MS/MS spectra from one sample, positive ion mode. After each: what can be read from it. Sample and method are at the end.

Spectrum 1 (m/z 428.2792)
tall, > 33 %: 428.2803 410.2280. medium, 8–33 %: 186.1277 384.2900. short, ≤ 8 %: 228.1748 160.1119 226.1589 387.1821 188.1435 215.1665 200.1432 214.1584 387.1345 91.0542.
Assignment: Mass differences fit CO2 to 384.2900. By mass alone: 160.1119 C11H14N+. No confident formula. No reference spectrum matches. Eluted at 382 s.

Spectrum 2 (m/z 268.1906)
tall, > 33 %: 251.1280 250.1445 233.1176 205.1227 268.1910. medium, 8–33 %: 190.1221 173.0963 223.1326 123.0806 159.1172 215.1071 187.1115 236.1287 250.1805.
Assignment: C15H26NO3+; most likely C15H25NO3 as [M+H]+. No structure assigned. Eluted at 384 s.

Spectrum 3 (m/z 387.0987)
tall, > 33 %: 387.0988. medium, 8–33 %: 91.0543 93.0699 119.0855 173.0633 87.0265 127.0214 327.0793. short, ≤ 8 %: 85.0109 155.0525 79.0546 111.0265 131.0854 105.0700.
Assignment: Mass differences fit C2H4O2 to 327.0793. By mass alone: 131.0854 C10H11+, 119.0855 C9H11+, 105.0700 C8H9+, 93.0699 C7H9+, 91.0543 C7H7+, 79.0546 C6H7+. No confident formula. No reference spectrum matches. Eluted at 386 s.

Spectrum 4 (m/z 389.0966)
tall, > 33 %: 389.0974 [precursor]. medium, 8–33 %: 91.0543 [C7H7+] 119.0859 [C9H11+] 127.0212 [C6H7OS+] 93.0699 [C7H9+]. short, ≤ 8 %: 329.0758 [C19H18ClOS+ (loss of C2H4O2)] 79.0545 [C6H7+] 113.0420 [C6H9S+] 87.0265 [C4H7S+] 111.0265 [C6H7S+] 173.0632 [C8H13O2S+] 85.0109 [C4H5S+] 105.0701 [C8H9+] 155.0525 [C8H11OS+].
Assignment: Ion formula probably C21H22ClO3S+. (p = 0.58). Eluted at 386 s.

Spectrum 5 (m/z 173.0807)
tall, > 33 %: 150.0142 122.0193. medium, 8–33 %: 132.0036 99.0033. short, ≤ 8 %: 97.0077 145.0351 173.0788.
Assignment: The ion is C8H13O4+. This ion alone may not settle the call. Some main peaks are unassigned, so the spectrum may be mixed. Eluted at 399 s.

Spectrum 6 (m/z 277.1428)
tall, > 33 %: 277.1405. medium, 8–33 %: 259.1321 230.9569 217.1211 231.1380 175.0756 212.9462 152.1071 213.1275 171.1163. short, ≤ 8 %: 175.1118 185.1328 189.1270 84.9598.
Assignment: Mass differences fit H2O to 259.1321, CH2O2 to 231.1380, C2H4O2 to 217.1211, CH2O2 + H2O to 213.1275. By mass alone: 171.1163 C13H15+, 152.1071 C9H14NO+. No confident formula. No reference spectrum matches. Eluted at 385 s.

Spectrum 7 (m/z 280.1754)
tall, > 33 %: 173.0808 191.0913 [C8H15O5+ (loss of C4H11NO)] 263.1496 [C12H23O6+ (loss of NH3)] 263.1269 159.0650. medium, 8–33 %: 109.0283 [C6H5O2+] 101.0233 [C4H5O3+] 91.0754 [C4H11O2+] 220.0603 231.1228 [C11H19O5+ (loss of CH7NO)]. short, ≤ 8 %: 119.0337 [C4H7O4+] 219.0567 245.1177.
Assignment: C12H26NO6+; most likely C12H22O6 as [M+NH4]+. No structure assigned. (p = 0.98). Eluted at 400 s.
Candidates for C12H22O6 [M+NH4]+, with the chance of each: bis(2-methoxypropyl) butanedioate, COC(C)COC(=O)CCC(=O)OCC(C)OC, p=0.15; bis(3-methoxypropyl) butanedioate, COCCCOC(=O)CCC(=O)OCCCOC (in silico), p=0.13; bis(2-methoxypropyl) 2-methylpropanedioate, COC(C)COC(=O)C(C)C(=O)OCC(C)OC, p=0.03; bis(1-methoxypropan-2-yl) butanedioate, COCC(C)OC(=O)CCC(=O)OC(C)COC (in silico), p=0.03; other, p=0.66

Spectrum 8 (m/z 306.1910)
tall, > 33 %: 246.0624 142.0863 [C7H12NO2+] 88.0394 [C3H6NO2+]. medium, 8–33 %: 210.0856 208.0884 172.1124 [C12H14N+] 189.0760 [C8H13O5+] 153.0279 151.0308 96.0808 [C6H10N+] 268.1103 82.0653 [C5H8N+] 270.1085. short, ≤ 8 %: 155.0853 [C12H11+].
Assignment: Ion formula probably C14H28NO6+. A better scan would help confirm this. (p = 0.73). Eluted at 408 s.

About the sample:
Source given for the study: environmental samples
MS platform: Q Exactive
Preparation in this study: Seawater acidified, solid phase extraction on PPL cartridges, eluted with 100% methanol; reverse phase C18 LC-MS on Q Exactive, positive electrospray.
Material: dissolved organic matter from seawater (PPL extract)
Setting: oxycline
Method: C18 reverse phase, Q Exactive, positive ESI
Extract: solid phase extraction (PPL), methanol
Dataset: Lab ETNP 2017 and 2018
Repository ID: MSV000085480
